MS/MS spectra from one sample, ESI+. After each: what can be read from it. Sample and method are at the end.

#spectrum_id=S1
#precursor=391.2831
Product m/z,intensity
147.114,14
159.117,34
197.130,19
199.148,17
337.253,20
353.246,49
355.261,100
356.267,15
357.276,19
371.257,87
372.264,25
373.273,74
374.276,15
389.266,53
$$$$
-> The ion is C24H39O4+. Observed at 323 s.

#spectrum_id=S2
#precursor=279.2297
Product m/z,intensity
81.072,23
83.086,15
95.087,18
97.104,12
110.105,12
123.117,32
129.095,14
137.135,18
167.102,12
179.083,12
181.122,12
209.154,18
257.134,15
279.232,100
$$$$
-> Tentative composition C18H31O2+. Observed at 323 s.

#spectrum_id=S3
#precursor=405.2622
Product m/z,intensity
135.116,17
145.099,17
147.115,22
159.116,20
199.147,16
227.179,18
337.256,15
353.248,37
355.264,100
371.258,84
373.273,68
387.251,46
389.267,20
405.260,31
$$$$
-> The ion is C24H37O5+. Observed at 325 s.

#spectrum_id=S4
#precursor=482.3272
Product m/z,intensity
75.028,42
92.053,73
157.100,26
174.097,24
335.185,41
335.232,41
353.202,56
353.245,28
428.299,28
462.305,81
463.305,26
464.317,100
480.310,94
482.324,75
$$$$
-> C27H48NO4S+; most likely C27H47NO4S as [M+H]+. No structure assigned. Observed at 326 s.

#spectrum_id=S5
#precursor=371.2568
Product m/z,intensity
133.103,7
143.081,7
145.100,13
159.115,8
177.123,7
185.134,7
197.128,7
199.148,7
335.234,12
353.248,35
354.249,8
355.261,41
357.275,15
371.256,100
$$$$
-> The ion is C24H35O3+. Observed at 326 s.

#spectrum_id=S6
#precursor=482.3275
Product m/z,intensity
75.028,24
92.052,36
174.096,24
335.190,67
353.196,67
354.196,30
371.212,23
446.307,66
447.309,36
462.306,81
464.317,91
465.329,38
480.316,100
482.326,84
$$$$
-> The ion is C27H48NO4S+. A better scan would help confirm this. Observed at 327 s.

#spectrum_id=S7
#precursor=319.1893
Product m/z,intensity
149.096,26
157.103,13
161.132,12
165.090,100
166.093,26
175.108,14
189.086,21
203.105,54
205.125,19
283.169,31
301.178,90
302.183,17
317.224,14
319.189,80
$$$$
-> C19H27O4+; most likely C19H26O4 as [M+H]+. No structure assigned. Observed at 327 s.
Peak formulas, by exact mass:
  149.096 = C10H13O+
  161.132 = C12H17+
  165.090 = C10H13O2+
  203.105 = C13H15O2+
  283.169 = C19H23O2+ (2 H2O lost)
  301.178 = C19H25O3+ (H2O lost)
  319.189 = C19H27O4+ (precursor)

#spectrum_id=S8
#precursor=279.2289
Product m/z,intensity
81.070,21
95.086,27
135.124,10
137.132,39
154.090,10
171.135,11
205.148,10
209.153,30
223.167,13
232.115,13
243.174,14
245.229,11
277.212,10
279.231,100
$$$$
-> The ion is C18H31O2+. A better scan would help confirm this. Observed at 328 s.

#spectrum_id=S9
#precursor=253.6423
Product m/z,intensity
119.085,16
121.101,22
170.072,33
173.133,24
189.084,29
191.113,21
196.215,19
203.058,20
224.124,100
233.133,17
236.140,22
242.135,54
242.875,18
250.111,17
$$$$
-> No confident formula. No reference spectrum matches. Observed at 330 s.

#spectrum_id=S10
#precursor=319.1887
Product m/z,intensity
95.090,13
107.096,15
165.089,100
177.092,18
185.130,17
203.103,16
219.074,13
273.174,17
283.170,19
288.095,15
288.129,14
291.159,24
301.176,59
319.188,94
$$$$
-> The ion is C19H27O4+. Observed at 330 s.

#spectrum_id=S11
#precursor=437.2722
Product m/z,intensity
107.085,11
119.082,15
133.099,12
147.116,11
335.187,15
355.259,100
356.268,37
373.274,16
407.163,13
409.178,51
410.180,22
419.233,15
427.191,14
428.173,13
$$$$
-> Fragments with one fitting formula: 147.116 C11H15+, 107.085 C8H11+. No confident formula. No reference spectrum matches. Observed at 336 s.

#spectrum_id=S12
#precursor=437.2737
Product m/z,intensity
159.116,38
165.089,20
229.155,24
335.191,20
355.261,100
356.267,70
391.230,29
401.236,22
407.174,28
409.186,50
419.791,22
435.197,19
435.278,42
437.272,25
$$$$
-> Losses from the precursor: C2H6O to 391.230. Fragments with one fitting formula: 159.116 C12H15+. No confident formula. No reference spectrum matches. Observed at 338 s.

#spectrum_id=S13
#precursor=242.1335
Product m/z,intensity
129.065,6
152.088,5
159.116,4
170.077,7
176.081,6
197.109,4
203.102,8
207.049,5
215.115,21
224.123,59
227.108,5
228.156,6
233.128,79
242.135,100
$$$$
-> Losses from the precursor: H2O to 224.123. No confident formula. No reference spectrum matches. Observed at 340 s.

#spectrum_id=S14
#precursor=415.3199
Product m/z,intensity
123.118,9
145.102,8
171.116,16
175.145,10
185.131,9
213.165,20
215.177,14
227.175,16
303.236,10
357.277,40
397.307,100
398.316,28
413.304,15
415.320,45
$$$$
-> C27H43O3+; most likely C27H46O5 as [M+H-2H2O]+. No structure assigned. Observed at 344 s.
Peak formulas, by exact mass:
  171.116 = C13H15+
  185.131 = C14H17+
  215.177 = C16H23+
  357.277 = C24H37O2+ (C3H6O lost)
  397.307 = C27H41O2+ (H2O lost)
  398.316 = C27H42O2+•
  415.320 = C27H43O3+ (precursor)
Candidates, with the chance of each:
  CC(CCC(=O)OCCCO)C1CCC2C3CCC4CC(O)CCC4(C)C3CC(O)C12C as [M+H-2H2O]+ (8%)
  CCCOC(=O)CCC(C)C1CCC2C3C(O)CC4CC(O)CCC4(C)C3CC(O)C12C as [M+H-2H2O]+ (7%)
  C=CCOC(=O)CCC(C)C1CCC2C3CCC4CC(O)CCC4(C)C3CC(O)C12C as [M+H-H2O]+ (5%)
  CC(CCC(=O)OCCCO)C1CCC2C3C(O)CC4CCCCC4(C)C3CC(O)C12C as [M+H-2H2O]+ (3%)
  not listed (77%)

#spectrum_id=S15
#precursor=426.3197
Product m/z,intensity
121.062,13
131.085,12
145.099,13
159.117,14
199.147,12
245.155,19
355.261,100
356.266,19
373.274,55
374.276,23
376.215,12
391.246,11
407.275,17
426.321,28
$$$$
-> Tentatively cholic acid, CC(CCC(=O)O)C1CCC2C3C(O)CC4CC(O)CCC4(C)C3CC(O)C12C or a related isomer (C24H40O5, [M+NH4]+). Observed at 344 s.
Peak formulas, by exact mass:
  131.085 = C10H11+
  145.099 = C11H13+
  159.117 = C12H15+
  199.147 = C15H19+
  355.261 = C24H35O2+ (H9NO3 lost)
  373.274 = C24H37O3+ (2 H2O + NH3 lost)
  426.321 = C24H44NO5+ (precursor)
Candidates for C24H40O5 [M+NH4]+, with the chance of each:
  cholic acid, CC(CCC(=O)O)C1CCC2C3C(O)CC4CC(O)CCC4(C)C3CC(O)C12C (10%)
  1,3,12-Trihydroxycholan-24-oic acid, CC(CCC(=O)O)C1CCC2C3CCC4CC(O)CC(O)C4(C)C3CC(O)C12C (7%)
  avicholic acid, CC(CCC(=O)O)C1C(O)CC2C3C(O)CC4CC(O)CCC4(C)C3CCC21C (5%)
  1beta,3alpha,7alpha-Trihydroxy-5beta-cholan-24-oic Acid, CC(CCC(=O)O)C1CCC2C3C(O)CC4CC(O)CC(O)C4(C)C3CCC12C (5%)
  not listed (73%)

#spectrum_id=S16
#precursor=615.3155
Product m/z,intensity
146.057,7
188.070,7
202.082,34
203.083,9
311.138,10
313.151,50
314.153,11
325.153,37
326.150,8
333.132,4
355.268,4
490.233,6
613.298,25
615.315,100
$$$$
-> C33H44N4NaO6+; most likely C33H44N4O6 as [M+Na]+. No structure assigned. Observed at 345 s.
Peak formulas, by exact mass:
  146.057 = C7H9NNaO+
  188.070 = C11H10NO2+
  615.315 = C33H44N4NaO6+ (precursor)
Candidates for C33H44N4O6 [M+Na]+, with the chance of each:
  CCC1=C(C)C(Cc2[nH]c(Cc3[nH]c(CC4NC(=O)C(CC)=C4C)c(C)c3CCC(=O)O)c(CCC(=O)O)c2C)NC1=O (27%)
  Urobilinogen, CCC1=C(C)C(Cc2[nH]c(Cc3[nH]c(CC4NC(=O)C(C)=C4CC)c(C)c3CCC(=O)O)c(CCC(=O)O)c2C)NC1=O (26%)
  not listed (47%)

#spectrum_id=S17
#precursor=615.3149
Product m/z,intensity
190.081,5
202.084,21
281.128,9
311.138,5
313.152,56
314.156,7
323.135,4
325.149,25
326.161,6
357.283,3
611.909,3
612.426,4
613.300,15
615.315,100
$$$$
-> C33H44N4NaO6+; most likely C33H44N4O6 as [M+Na]+. No structure assigned. Observed at 346 s.
Peak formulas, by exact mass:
  190.081 = C6H12N3O4+
  202.084 = C10H13NNaO2+
  615.315 = C33H44N4NaO6+ (precursor)
Candidates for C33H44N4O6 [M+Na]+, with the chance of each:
  CCC1=C(C)C(Cc2[nH]c(Cc3[nH]c(CC4NC(=O)C(CC)=C4C)c(C)c3CCC(=O)O)c(CCC(=O)O)c2C)NC1=O (27%)
  Urobilinogen, CCC1=C(C)C(Cc2[nH]c(Cc3[nH]c(CC4NC(=O)C(C)=C4CC)c(C)c3CCC(=O)O)c(CCC(=O)O)c2C)NC1=O (26%)
  not listed (47%)

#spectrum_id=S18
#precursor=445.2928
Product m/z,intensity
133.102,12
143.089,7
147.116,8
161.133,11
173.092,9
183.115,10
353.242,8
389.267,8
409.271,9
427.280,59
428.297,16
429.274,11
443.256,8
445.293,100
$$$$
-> Tentative composition C27H41O5+. Observed at 351 s.

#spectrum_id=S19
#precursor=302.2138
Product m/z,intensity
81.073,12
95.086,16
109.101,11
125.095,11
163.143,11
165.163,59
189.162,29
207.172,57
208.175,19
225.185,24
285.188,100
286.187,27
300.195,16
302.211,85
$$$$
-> Losses from the precursor: NH3 to 285.188. Formula candidates: C16H32NO2S+ (55% of fragment height). If right, neutral C16H31NO2S, [M+H]+. Assuming C16H32NO2S+: fragments: 285.188 C16H29O2S+, 225.185 C14H25O2+, 207.172 C14H23O+, 189.162 C14H21+, 165.163 C12H21+, 125.095 C8H13O+, 109.101 C8H13+. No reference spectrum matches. Observed at 351 s.

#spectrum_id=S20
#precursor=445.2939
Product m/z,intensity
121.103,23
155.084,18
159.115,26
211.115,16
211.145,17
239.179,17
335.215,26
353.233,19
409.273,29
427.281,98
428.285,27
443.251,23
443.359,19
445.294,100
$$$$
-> Tentative composition C27H41O5+. Observed at 352 s.

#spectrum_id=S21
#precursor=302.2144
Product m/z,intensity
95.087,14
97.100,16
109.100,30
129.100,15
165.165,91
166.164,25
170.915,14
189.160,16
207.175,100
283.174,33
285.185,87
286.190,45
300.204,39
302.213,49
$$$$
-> Tentative composition C16H32NO2S+. A better scan would help confirm this. Observed at 353 s.

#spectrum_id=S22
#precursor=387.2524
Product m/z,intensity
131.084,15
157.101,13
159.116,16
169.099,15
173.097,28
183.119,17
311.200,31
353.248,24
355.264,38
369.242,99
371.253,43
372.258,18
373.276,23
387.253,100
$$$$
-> Tentative composition C24H35O4+. Observed at 353 s.

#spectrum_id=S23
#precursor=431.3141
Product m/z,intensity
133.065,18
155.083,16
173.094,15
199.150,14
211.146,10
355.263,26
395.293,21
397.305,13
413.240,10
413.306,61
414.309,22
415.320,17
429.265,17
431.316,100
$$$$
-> The ion is C27H43O4+. Observed at 354 s.

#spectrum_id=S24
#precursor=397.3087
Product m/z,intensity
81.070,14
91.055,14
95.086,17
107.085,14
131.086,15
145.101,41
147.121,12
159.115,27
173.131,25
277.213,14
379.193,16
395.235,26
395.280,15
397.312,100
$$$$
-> Fragments with one fitting formula: 173.131 C13H17+, 145.101 C11H13+, 131.086 C10H11+, 107.085 C8H11+, 95.086 C7H11+, 91.055 C7H7+, 81.070 C6H9+. Often a marker: 91.055 (benzyl or tropylium); isomers are possible. No confident formula. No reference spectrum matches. Observed at 357 s.

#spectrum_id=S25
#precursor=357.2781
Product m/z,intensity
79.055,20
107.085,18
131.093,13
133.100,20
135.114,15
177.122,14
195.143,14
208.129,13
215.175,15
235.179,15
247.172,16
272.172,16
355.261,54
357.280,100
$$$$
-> Fragments with one fitting formula: 133.100 C10H13+, 107.085 C8H11+. No confident formula. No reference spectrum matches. Observed at 357 s.

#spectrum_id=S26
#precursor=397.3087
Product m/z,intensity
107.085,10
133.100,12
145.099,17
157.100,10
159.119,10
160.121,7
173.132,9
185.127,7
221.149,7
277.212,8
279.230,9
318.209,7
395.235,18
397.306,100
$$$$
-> Tentative composition C27H41O2+. Observed at 359 s.

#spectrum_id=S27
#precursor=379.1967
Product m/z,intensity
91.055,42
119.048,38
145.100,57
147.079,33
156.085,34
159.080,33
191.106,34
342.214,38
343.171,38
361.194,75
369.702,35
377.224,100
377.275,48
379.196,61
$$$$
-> Fragments with one fitting formula: 91.055 C7H7+. Often a marker: 91.055 (benzyl or tropylium); isomers are possible. No confident formula. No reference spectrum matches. Observed at 360 s.

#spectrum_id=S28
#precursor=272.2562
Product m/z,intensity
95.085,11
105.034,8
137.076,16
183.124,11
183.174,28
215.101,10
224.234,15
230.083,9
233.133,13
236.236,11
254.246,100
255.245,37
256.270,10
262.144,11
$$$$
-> C16H34NO2+; most likely C16H33NO2 as [M+H]+. No structure assigned. Observed at 360 s.
Peak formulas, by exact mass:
  95.085 = C7H11+
  183.174 = C12H23O+ (C4H11NO lost)
  236.236 = C16H30N+ (2 H2O lost)
  254.246 = C16H32NO+ (H2O lost)

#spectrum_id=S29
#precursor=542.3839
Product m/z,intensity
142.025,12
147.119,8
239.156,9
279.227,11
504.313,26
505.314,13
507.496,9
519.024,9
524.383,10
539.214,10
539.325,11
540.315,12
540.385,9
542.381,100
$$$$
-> No confident formula. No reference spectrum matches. Observed at 361 s.

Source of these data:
Source: Mus musculus
Mass spectrometer: maXis
Preparation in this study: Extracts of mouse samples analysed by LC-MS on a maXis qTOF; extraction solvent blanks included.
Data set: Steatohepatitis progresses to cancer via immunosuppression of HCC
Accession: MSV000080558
